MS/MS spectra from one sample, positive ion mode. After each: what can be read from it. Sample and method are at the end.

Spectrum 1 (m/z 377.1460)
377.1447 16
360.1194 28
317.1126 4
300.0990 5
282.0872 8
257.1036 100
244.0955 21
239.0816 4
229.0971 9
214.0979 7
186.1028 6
Likely Riboflavin, Cc1cc2nc3c(=O)[nH]c(=O)nc-3n(CC(O)C(O)C(O)CO)c2cc1C (C17H20N4O6, [M+H]+). Likely class: Pteridines and derivatives. (p = 0.81). Retention 5.2 min.
Assigned peaks: 377.1447: C17H21N4O6+ precursor; 360.1194: C17H18N3O6+ loss of NH3; 317.1126: C16H17N2O5+ loss of CH4N2O; 300.0990: C15H14N3O4+ loss of C2H7NO2; 282.0872: C15H12N3O3+ loss of C2H9NO3; 257.1036: C13H13N4O2+; 239.0816: C14H11N2O2+; 229.0971: C13H13N2O2+; 214.0979: C12H12N3O+; 186.1028: C11H12N3+
Possible structures for C17H20N4O6 [M+H]+ (probability): Riboflavin, Cc1cc2nc3c(=O)[nH]c(=O)nc-3n(CC(O)C(O)C(O)CO)c2cc1C, p=0.81; not listed, p=0.19

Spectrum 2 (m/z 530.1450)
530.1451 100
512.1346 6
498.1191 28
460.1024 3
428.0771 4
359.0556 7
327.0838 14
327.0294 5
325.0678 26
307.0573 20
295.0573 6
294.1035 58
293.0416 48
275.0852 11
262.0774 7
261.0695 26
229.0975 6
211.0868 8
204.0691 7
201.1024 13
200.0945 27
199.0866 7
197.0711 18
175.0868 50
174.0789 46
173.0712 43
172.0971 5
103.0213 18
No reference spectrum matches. Formula candidates: C21H28N3O11S+ (score 0.59, explains 100%). If right, neutral C21H27N3O11S, [M+H]+. Under C21H28N3O11S+: peaks explained: 512.1346 C21H26N3O10S+, 498.1191 C20H24N3O10S+, 460.1024 C17H22N3O10S+, 428.0771 C16H18N3O9S+, 359.0556 C13H15N2O8S+, 327.0838 C13H15N2O8+, 327.0294 C12H11N2O7S+, 325.0678 C13H13N2O8+, 295.0573 C12H11N2O7+, 275.0852 C14H15N2O2S+, 262.0774 C6H16NO10+, 229.0975 C13H13N2O2+, 211.0868 C13H11N2O+, 204.0691 C8H14NO3S+, 201.1024 C12H13N2O+, 199.0866 C12H11N2O+, 197.0711 C12H9N2O+, 175.0868 C10H11N2O+, 173.0712 C10H9N2O+, 172.0971 C8H14NO3+, 103.0213 C4H7OS+. Neutral losses: H2O to 512.1346, CH4O to 498.1191. Retention 5.2 min.

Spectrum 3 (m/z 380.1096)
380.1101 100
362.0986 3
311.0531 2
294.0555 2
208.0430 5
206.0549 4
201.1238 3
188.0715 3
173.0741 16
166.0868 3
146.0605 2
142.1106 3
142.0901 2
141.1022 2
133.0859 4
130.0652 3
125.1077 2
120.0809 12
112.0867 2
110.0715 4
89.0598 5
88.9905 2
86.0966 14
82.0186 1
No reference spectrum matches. No confident formula. Neutral losses: H2O to 362.0986. Low-mass fragments fit 166.0868 C9H12NO2+, 141.1022 C7H13N2O+, 133.0859 C6H13O3+, 130.0652 C9H8N+, 125.1077 C7H13N2+, 120.0809 C8H10N+, 112.0867 C5H10N3+, 110.0715 C5H8N3+, 89.0598 C4H9O2+, 86.0966 C5H12N+. Commonly read as 133.0859 (polyethylene glycol unit), 130.0652 (indole methylene), 120.0809 (phenylalanine immonium), though other structures fit. Retention 5.1 min.

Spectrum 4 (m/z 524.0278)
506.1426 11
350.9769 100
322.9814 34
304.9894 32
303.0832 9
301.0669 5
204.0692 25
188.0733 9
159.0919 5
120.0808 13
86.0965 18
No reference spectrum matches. Formula candidates: C12H16N5NaO15P+ (score 0.09, explains 84%). Low-mass fragments fit 159.0919 C10H11N2+, 120.0808 C8H10N+, 86.0965 C5H12N+. Commonly read as 86.0965 (leucine or isoleucine immonium), though other structures fit. Retention 5.1 min.

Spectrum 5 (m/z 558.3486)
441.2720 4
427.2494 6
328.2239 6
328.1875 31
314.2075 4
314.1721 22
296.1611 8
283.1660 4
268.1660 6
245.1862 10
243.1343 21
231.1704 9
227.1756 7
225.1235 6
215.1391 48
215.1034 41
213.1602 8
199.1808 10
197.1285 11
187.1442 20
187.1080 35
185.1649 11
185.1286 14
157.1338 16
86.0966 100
C26H48N5O8+; most likely C26H47N5O8 as [M+H]+. No structure assigned. This scan alone may not settle the call. (p = 0.90). Retention 5.1 min.
Assigned peaks: 441.2720: C21H37N4O6+; 328.2239: C16H30N3O4+; 328.1875: C15H26N3O5+; 314.2075: C15H28N3O4+; 314.1721: C14H24N3O5+; 296.1611: C14H22N3O4+; 283.1660: C14H23N2O4+; 268.1660: C13H22N3O3+; 245.1862: C12H25N2O3+; 243.1343: C11H19N2O4+; 231.1704: C11H23N2O3+; 227.1756: C12H23N2O2+; 225.1235: C11H17N2O3+; 215.1391: C10H19N2O3+; 215.1034: C9H15N2O4+; 213.1602: C11H21N2O2+; 199.1808: C11H23N2O+; 197.1285: C10H17N2O2+; 187.1442: C9H19N2O2+; 187.1080: C8H15N2O3+; 185.1649: C10H21N2O+; 185.1286: C9H17N2O2+; 157.1338: C8H17N2O+; 86.0966: C5H12N+

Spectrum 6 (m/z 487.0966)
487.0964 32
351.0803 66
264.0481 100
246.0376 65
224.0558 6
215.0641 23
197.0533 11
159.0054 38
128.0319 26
Likely 2,3-dihydroxy-N-benzoylserine dimer, O=C(NC(COC(=O)C(CO)NC(=O)c1cccc(O)c1O)C(=O)O)c1cccc(O)c1O (C20H20N2O11, [M+Na]+). Likely class: Peptidomimetics. (p = 0.74). Retention 5.2 min.
Assigned peaks: 487.0964: C20H20N2NaO11+ precursor; 351.0803: C13H16N2NaO8+; 264.0481: C10H11NNaO6+; 246.0376: C10H9NNaO5+; 224.0558: C10H10NO5+; 215.0641: C6H12N2NaO5+; 197.0533: C6H10N2NaO4+; 159.0054: C7H4NaO3+; 128.0319: C3H7NNaO3+
Possible structures for C20H20N2O11 [M+Na]+ (probability): 2,3-dihydroxy-N-benzoylserine dimer, O=C(NC(COC(=O)C(CO)NC(=O)c1cccc(O)c1O)C(=O)O)c1cccc(O)c1O, p=0.74; not listed, p=0.26

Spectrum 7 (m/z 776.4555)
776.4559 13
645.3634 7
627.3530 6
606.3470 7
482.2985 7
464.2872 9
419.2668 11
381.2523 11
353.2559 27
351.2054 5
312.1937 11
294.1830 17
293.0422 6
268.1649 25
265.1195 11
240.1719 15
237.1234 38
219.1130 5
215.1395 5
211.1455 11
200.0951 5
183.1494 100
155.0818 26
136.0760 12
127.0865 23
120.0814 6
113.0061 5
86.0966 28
C38H62N7O10+; most likely C38H61N7O10 as [M+H]+. No structure assigned. Likely class: Polypeptides. (p = 0.86). Retention 5.2 min.
Assigned peaks: 776.4559: C38H62N7O10+ precursor; 606.3470: C25H48N7O10+; 419.2668: C22H35N4O4+; 353.2559: C18H33N4O3+; 312.1937: C16H22N7+; 294.1830: C17H26O4+•; 240.1719: C12H22N3O2+; 237.1234: C12H17N2O3+; 219.1130: C12H15N2O2+; 215.1395: C10H19N2O3+; 183.1494: C10H19N2O+; 155.0818: C7H11N2O2+; 136.0760: C8H10NO+; 127.0865: C6H11N2O+; 120.0814: C8H10N+; 86.0966: C5H12N+

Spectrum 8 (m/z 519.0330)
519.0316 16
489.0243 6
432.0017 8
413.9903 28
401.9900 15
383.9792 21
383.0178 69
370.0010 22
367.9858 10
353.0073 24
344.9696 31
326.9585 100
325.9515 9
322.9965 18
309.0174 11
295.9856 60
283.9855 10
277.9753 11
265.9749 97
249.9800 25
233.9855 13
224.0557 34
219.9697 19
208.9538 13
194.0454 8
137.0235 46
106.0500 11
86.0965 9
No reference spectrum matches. No confident formula. Low-mass fragments fit 106.0500 C3H8NO3+, 86.0965 C5H12N+. Retention 5.2 min.

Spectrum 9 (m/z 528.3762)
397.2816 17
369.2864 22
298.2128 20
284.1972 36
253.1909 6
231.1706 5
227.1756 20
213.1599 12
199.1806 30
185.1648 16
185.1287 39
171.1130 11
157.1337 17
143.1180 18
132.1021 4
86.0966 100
[M+H]+ of C26H49N5O6; a weak lead is CC(C)CC(N)C(=O)NC(C(=O)NC(C)C(=O)NC(CC(C)C)C(=O)NC(CC(C)C)C(=O)O)C(C)C or something close to it. (p = 0.51). Retention 5.2 min.
Assigned peaks: 397.2816: C20H37N4O4+; 369.2864: C19H37N4O3+; 298.2128: C15H28N3O3+; 284.1972: C14H26N3O3+; 253.1909: C14H25N2O2+; 231.1706: C11H23N2O3+; 227.1756: C12H23N2O2+; 213.1599: C11H21N2O2+; 199.1806: C11H23N2O+; 185.1648: C10H21N2O+; 185.1287: C9H17N2O2+; 171.1130: C8H15N2O2+; 157.1337: C8H17N2O+; 143.1180: C7H15N2O+; 132.1021: C6H14NO2+; 86.0966: C5H12N+

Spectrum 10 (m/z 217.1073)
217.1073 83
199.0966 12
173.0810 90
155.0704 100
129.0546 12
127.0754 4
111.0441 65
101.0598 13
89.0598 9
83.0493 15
Tentatively Lactone G (AA-DEG), O=C1CCCCC(=O)OCCOCCO1 (C10H16O5, [M+H]+). (p = 0.63). Retention 5.1 min.
Assigned peaks: 217.1073: C10H17O5+ precursor; 199.0966: C10H15O4+ loss of H2O; 173.0810: C8H13O4+ loss of C2H4O; 155.0704: C8H11O3+ loss of C2H6O2; 129.0546: C6H9O3+ loss of C4H8O2; 127.0754: C7H11O2+ loss of C3H6O3; 111.0441: C6H7O2+; 101.0598: C5H9O2+; 89.0598: C4H9O2+; 83.0493: C5H7O+
Possible structures for C10H16O5 [M+H]+ (probability): Lactone G (AA-DEG), O=C1CCCCC(=O)OCCOCCO1, p=0.63; not listed, p=0.37

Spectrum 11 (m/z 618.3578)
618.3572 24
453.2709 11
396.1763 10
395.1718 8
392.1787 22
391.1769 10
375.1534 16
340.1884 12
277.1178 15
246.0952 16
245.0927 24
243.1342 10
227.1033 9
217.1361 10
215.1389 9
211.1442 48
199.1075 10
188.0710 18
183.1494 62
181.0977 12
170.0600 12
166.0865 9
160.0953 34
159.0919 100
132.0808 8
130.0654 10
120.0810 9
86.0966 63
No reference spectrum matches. No confident formula. Low-mass fragments fit 159.0919 C10H11N2+, 132.0808 C9H10N+, 130.0654 C9H8N+, 120.0810 C8H10N+, 86.0966 C5H12N+. Commonly read as 159.0919 (tryptophan immonium), 86.0966 (leucine or isoleucine immonium), though other structures fit. Retention 5.2 min.

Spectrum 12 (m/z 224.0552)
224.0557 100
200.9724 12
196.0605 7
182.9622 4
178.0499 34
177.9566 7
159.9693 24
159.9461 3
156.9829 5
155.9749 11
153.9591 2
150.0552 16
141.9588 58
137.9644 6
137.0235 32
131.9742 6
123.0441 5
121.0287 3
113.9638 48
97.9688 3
C10H10NO5+; most likely C10H9NO5 as [M+H]+. No structure assigned. Retention 5.2 min.

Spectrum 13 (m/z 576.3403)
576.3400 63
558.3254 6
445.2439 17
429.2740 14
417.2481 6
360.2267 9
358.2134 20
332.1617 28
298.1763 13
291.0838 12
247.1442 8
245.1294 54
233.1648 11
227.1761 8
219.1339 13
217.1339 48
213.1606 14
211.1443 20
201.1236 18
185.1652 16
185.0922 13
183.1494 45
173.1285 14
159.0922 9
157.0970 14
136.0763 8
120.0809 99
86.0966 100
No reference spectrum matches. Formula candidates: C29H46N5O7+ (score 0.27, explains 97%). Low-mass fragments fit 173.1285 C8H17N2O2+, 159.0922 C10H11N2+, 136.0763 C8H10NO+, 120.0809 C8H10N+, 86.0966 C5H12N+. Commonly read as 120.0809 (phenylalanine immonium), 86.0966 (leucine or isoleucine immonium), though other structures fit. Retention 5.2 min.

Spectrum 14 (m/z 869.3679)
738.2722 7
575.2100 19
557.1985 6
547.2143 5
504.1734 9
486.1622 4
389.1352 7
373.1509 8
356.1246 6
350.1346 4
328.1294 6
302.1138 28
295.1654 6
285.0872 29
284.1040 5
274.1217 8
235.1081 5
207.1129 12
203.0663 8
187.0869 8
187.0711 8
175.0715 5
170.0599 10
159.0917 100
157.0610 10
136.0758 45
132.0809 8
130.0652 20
C40H53N8O14+; most likely C40H52N8O14 as [M+H]+. No structure assigned. Likely class: Polypeptides. (p = 0.82). Retention 5.2 min.
Assigned peaks: 738.2722: C34H40N7O12+; 350.1346: C16H20N3O6+; 328.1294: C17H18N3O4+; 302.1138: C15H16N3O4+; 295.1654: C15H23N2O4+; 285.0872: C15H13N2O4+; 284.1040: C15H14N3O3+; 235.1081: C12H15N2O3+; 207.1129: C11H15N2O2+; 203.0663: C7H11N2O5+; 187.0869: C11H11N2O+; 187.0711: C7H11N2O4+; 175.0715: C6H11N2O4+; 170.0599: C11H8NO+; 159.0917: C10H11N2+; 157.0610: C6H9N2O3+; 136.0758: C8H10NO+; 132.0809: C9H10N+; 130.0652: C9H8N+

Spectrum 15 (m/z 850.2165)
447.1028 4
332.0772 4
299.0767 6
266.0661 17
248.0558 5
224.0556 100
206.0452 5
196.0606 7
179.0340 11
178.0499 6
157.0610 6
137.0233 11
[M+H]+ of C36H39N3O21; a weak lead is O=C(NC(COC(=O)C(COC(=O)C(CO)NC(=O)c1cccc(O)c1O)NC(=O)c1cccc(O)c1O)C(=O)O)c1cc(C2OC(CO)C(O)C(O)C2O)cc(O)c1O or something close to it. Likely class: Peptidomimetics. (p = 0.52). Retention 5.1 min.
Assigned peaks: 332.0772: C16H14NO7+; 299.0767: C13H15O8+; 266.0661: C12H12NO6+; 248.0558: C12H10NO5+; 224.0556: C10H10NO5+; 206.0452: C10H8NO4+; 196.0606: C9H10NO4+; 179.0340: C9H7O4+; 178.0499: C9H8NO3+; 157.0610: C6H9N2O3+; 137.0233: C7H5O3+
Possible structures for C36H39N3O21 [M+H]+ (probability): O=C(NC(COC(=O)C(COC(=O)C(CO)NC(=O)c1cccc(O)c1O)NC(=O)c1cccc(O)c1O)C(=O)O)c1cc(C2OC(CO)C(O)C(O)C2O)cc(O)c1O, p=0.18; not listed, p=0.82

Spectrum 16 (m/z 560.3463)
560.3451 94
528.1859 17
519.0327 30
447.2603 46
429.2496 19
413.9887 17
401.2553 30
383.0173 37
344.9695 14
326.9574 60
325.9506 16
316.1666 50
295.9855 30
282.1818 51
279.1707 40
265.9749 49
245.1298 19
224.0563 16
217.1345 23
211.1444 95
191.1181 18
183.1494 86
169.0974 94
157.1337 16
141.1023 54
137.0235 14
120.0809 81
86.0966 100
C29H46N5O6+; most likely C29H45N5O6 as [M+H]+. No structure assigned. Likely class: Polypeptides. (p = 0.79). Retention 5.2 min.
Assigned peaks: 560.3451: C29H46N5O6+ precursor; 447.2603: C23H35N4O5+; 429.2496: C23H33N4O4+; 401.2553: C22H33N4O3+; 316.1666: C17H22N3O3+; 282.1818: C14H24N3O3+; 279.1707: C15H23N2O3+; 245.1298: C14H17N2O2+; 217.1345: C13H17N2O+; 211.1444: C11H19N2O2+; 191.1181: C11H15N2O+; 183.1494: C10H19N2O+; 169.0974: C8H13N2O2+; 157.1337: C8H17N2O+; 141.1023: C7H13N2O+; 137.0235: C7H5O3+; 120.0809: C8H10N+; 86.0966: C5H12N+

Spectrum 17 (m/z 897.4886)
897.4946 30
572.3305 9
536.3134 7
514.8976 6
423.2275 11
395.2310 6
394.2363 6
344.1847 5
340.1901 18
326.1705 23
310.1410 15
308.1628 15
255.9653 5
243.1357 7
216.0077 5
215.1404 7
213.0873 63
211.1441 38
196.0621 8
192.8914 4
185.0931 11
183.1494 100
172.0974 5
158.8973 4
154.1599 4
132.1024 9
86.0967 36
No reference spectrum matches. No confident formula. Low-mass fragments fit 172.0974 C8H14NO3+, 132.1024 C6H14NO2+, 86.0967 C5H12N+. Commonly read as 86.0967 (leucine or isoleucine immonium), though other structures fit. Retention 5.1 min.

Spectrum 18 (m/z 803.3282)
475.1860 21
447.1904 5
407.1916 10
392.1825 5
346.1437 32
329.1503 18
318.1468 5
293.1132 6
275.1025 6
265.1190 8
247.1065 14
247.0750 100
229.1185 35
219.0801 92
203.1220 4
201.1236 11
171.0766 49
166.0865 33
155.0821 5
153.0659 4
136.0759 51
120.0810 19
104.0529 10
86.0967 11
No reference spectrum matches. No confident formula. Low-mass fragments fit 171.0766 C7H11N2O3+, 136.0759 C8H10NO+, 120.0810 C8H10N+, 86.0967 C5H12N+. Commonly read as 136.0759 (tyrosine immonium), 120.0810 (phenylalanine immonium), though other structures fit. Retention 5.2 min.

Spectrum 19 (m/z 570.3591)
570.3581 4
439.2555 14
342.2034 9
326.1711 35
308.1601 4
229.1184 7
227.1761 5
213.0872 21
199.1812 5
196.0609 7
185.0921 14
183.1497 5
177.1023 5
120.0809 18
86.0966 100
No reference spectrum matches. No confident formula. Low-mass fragments fit 120.0809 C8H10N+, 86.0966 C5H12N+. Commonly read as 120.0809 (phenylalanine immonium), 86.0966 (leucine or isoleucine immonium), though other structures fit. Retention 5.1 min.

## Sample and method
Species: Escherichia coli
Mass spectrometer: Q Exactive
Material: culture extract
Method: chelomics with zinc
Strain: Nissle
Treatment: domoic acid
Dataset: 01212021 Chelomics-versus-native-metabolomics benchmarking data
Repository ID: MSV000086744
